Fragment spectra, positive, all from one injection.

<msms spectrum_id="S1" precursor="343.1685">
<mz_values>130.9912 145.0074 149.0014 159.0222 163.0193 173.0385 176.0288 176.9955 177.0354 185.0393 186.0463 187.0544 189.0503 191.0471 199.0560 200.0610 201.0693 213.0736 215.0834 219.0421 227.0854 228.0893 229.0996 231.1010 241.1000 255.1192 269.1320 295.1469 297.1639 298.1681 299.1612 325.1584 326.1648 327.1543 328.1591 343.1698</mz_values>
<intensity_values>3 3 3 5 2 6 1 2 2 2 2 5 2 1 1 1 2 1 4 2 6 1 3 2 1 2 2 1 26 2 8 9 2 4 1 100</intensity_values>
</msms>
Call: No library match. No formula scored well. Mass differences fit H2O to 325.1584, CH2O2 to 297.1639. RT 9.6 min.

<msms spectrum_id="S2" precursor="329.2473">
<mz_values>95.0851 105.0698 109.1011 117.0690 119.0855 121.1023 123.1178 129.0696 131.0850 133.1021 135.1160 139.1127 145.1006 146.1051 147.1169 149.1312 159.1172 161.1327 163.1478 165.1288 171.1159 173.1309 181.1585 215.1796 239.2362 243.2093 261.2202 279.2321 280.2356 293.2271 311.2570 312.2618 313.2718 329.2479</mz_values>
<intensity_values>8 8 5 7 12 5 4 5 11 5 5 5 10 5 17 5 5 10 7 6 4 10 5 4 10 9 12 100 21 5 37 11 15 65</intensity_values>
<ann>"C7H11+" "C8H9+" "C8H13+" "C9H9+" "C9H11+" "" "" "C10H9+" "C10H11+ (C12H22O2 lost)" "" "C10H15+ (C12H18O2 lost)" "" "C11H13+ (C11H20O2 lost)" "" "C11H15+ (C11H18O2 lost)" "" "C12H15+ (C10H18O2 lost)" "C12H17+ (C10H16O2 lost)" "C12H19+ (C10H14O2 lost)" "" "C13H15+ (C9H18O2 lost)" "" "C12H21O+ (C10H12O lost)" "C16H23+ (C6H10O2 lost)" "" "C18H27+ (C4H6O2 lost)" "C18H29O+ (C4H4O lost)" "C18H31O2+ (C4H2 lost)" "" "C22H29+ (2 H2O lost)" "" "" "" "C22H33O2+ (precursor)"</ann>
</msms>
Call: Tentative composition C22H33O2+. (p = 0.73). RT 9.2 min.

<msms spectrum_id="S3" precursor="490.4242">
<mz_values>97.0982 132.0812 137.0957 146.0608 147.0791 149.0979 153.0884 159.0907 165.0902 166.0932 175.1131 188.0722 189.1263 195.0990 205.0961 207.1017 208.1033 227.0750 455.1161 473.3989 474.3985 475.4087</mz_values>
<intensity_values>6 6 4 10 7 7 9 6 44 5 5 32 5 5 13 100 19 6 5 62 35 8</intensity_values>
<ann>"" "C9H10N+" "C9H13O+" "C9H8NO+" "" "" "" "" "C10H13O2+" "" "" "" "C13H17O+" "" "" "C12H15O3+" "" "" "" "C31H53O3+ (NH3 lost)" "" ""</ann>
</msms>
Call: Tentative composition C31H56NO3+. A better scan would help confirm this. (p = 0.64). RT 9.7 min.

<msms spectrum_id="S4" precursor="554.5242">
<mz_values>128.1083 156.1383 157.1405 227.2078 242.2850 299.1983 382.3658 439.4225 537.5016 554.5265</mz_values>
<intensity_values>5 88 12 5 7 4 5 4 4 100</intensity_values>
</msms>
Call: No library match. Tentative formulas, best first: C33H68N3O3+ (score 0.54, explains 67%). If right, neutral C33H67N3O3, [M+H]+. If C33H68N3O3+: fragments: 537.5016 C33H65N2O3+, 382.3658 C24H48NO2+, 242.2850 C16H36N+, 156.1383 C9H18NO+. RT 9.2 min.

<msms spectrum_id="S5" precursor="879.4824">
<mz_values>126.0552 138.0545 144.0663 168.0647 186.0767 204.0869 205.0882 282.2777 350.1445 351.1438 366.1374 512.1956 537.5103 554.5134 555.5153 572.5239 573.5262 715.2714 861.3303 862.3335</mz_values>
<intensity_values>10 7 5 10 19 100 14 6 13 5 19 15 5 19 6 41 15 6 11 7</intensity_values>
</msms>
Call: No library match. No formula scored well. Low-mass fragments fit 144.0663 C6H10NO3+, 126.0552 C6H8NO2+. RT 9.4 min.

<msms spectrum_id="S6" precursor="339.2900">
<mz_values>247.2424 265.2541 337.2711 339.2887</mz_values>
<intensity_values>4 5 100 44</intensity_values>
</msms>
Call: Tentative composition C21H39O3+. A better scan would help confirm this. RT 9.5 min.

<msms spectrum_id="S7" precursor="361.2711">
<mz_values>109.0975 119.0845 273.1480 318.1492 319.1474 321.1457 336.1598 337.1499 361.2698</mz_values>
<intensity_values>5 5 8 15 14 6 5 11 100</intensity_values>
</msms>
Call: The ion is C21H38NaO3+. This ion alone may not settle the call. RT 9.3 min.

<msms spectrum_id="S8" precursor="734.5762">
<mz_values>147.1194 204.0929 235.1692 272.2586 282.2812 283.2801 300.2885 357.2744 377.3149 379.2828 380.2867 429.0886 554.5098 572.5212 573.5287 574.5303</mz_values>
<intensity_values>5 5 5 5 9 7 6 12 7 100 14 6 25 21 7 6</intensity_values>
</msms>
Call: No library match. No formula scored well. Mass differences fit C6H10O5 to 572.5212, C6H12O6 to 554.5098. RT 9.4 min.

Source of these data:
Source: Homo sapiens
Acquired on: maXis
Study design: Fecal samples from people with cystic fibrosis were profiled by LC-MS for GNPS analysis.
Clinical group: cystic fibrosis
Material: feces
Title: CF Fecal study
Keywords: cystic fibrosis, fecal
